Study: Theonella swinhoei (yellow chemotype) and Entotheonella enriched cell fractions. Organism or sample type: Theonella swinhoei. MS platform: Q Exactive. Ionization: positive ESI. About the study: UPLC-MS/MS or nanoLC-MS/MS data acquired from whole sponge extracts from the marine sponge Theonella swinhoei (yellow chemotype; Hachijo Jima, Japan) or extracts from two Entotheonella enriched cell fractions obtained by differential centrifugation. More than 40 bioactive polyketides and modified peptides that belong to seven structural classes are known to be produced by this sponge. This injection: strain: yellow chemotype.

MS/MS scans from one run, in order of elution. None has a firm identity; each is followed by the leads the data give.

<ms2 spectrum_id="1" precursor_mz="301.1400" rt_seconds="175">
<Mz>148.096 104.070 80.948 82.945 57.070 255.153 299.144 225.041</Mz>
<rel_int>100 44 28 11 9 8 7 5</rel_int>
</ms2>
By mass alone: 148.096 C6H14NO3+, 104.070 C4H10NO2+.

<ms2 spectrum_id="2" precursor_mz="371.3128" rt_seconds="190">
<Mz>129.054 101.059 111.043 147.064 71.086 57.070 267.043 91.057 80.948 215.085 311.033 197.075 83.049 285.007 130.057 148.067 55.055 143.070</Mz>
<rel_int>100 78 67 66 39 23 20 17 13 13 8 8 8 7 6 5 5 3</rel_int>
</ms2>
[M+H]+ of C22H42O4, probably Di(2-ethylhexyl) adipate, CCCCC(CC)COC(=O)CCCCC(=O)OCC(CC)CCCC. Likely class: Fatty Acyls. (p = 0.87).
Fragment ions: 55.055 C4H7+ | 57.070 C4H9+ | 71.086 C5H11+ | 83.049 C5H7O+ | 101.059 C5H9O2+ | 111.043 C6H7O2+ | 129.054 C6H9O3+ | 147.064 C6H11O4+
Chance of each structure for C22H42O4 [M+H]+: Di(2-ethylhexyl) adipate, CCCCC(CC)COC(=O)CCCCC(=O)OCC(CC)CCCC, p=0.87 | none of these, p=0.13

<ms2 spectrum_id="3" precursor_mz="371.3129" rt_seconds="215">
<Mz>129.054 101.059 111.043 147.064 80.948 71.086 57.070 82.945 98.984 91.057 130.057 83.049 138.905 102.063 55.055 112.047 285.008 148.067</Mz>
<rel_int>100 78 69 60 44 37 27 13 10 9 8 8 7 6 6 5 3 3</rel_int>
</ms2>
[M+H]+ of C22H42O4, probably Di(2-ethylhexyl) adipate, CCCCC(CC)COC(=O)CCCCC(=O)OCC(CC)CCCC. Likely class: Fatty Acyls. (p = 0.87).
Fragment ions: 55.055 C4H7+ | 57.070 C4H9+ | 71.086 C5H11+ | 83.049 C5H7O+ | 101.059 C5H9O2+ | 111.043 C6H7O2+ | 129.054 C6H9O3+ | 147.064 C6H11O4+
Chance of each structure for C22H42O4 [M+H]+: Di(2-ethylhexyl) adipate, CCCCC(CC)COC(=O)CCCCC(=O)OCC(CC)CCCC, p=0.87 | none of these, p=0.13

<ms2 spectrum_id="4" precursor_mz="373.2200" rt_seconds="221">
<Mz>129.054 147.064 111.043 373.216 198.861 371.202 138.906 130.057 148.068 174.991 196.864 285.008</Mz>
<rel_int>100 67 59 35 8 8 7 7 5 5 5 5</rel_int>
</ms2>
Formula candidates: C19H33O7+ (50% of fragment height). If right, neutral C19H32O7, [M+H]+. Assuming C19H33O7+: main product ions: 147.064 C6H11O4+, 129.054 C6H9O3+, 111.043 C6H7O2+.

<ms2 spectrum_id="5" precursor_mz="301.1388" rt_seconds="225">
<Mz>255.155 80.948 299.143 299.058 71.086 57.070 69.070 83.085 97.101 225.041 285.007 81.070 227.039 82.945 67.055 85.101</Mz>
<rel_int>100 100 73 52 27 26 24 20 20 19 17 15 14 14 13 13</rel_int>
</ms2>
By mass alone: 97.101 C7H13+, 85.101 C6H13+, 83.085 C6H11+, 81.070 C6H9+, 71.086 C5H11+, 69.070 C5H9+.

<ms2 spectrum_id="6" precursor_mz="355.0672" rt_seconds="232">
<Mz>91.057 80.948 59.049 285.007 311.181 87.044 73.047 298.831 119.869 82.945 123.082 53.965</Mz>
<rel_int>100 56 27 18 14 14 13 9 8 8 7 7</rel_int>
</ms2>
By mass alone: 87.044 C4H7O2+, 59.049 C3H7O+.

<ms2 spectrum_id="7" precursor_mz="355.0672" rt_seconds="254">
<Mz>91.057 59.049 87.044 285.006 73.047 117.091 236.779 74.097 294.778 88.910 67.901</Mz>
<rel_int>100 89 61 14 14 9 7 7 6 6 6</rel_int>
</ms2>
By mass alone: 117.091 C6H13O2+, 87.044 C4H7O2+, 74.097 C4H12N+, 59.049 C3H7O+.

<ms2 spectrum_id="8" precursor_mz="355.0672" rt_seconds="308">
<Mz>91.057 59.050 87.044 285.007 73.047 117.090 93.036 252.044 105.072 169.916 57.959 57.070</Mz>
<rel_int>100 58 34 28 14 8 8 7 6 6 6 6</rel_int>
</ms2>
By mass alone: 117.090 C6H13O2+, 87.044 C4H7O2+, 57.070 C4H9+.

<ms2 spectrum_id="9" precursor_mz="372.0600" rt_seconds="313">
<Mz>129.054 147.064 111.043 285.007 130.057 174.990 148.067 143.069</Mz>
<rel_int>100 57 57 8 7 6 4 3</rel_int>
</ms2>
By mass alone: 129.054 C6H9O3+, 111.043 C6H7O2+.

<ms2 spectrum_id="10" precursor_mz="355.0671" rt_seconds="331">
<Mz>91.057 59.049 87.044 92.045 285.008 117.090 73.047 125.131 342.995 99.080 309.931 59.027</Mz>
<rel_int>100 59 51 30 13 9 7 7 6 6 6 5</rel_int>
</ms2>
By mass alone: 125.131 C9H17+, 99.080 C6H11O+, 87.044 C4H7O2+, 59.049 C3H7O+.

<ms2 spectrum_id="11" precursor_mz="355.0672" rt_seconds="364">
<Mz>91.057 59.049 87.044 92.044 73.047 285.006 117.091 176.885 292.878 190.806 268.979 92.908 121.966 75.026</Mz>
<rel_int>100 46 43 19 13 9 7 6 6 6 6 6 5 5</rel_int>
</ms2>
By mass alone: 117.091 C6H13O2+, 87.044 C4H7O2+, 59.049 C3H7O+.

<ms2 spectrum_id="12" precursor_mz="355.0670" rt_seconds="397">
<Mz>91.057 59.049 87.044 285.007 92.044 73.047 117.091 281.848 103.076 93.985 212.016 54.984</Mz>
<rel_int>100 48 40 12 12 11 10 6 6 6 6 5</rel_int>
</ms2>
By mass alone: 117.091 C6H13O2+, 87.044 C4H7O2+, 59.049 C3H7O+.

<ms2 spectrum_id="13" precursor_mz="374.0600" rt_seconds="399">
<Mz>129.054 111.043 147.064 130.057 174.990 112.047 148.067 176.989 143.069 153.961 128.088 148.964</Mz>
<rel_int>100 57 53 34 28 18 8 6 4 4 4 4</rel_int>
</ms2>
By mass alone: 129.054 C6H9O3+, 111.043 C6H7O2+.

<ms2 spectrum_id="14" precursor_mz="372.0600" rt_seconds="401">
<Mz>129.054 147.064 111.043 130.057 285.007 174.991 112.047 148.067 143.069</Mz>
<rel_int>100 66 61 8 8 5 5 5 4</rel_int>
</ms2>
By mass alone: 129.054 C6H9O3+, 111.043 C6H7O2+.

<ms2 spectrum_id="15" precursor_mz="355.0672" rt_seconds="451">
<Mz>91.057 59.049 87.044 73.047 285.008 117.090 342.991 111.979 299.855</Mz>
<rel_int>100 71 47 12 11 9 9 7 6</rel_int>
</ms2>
By mass alone: 117.090 C6H13O2+, 87.044 C4H7O2+, 59.049 C3H7O+.

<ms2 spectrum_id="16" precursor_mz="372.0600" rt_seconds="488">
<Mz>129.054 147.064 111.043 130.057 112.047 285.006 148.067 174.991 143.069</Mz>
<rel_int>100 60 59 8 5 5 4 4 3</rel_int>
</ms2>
By mass alone: 129.054 C6H9O3+, 111.043 C6H7O2+.
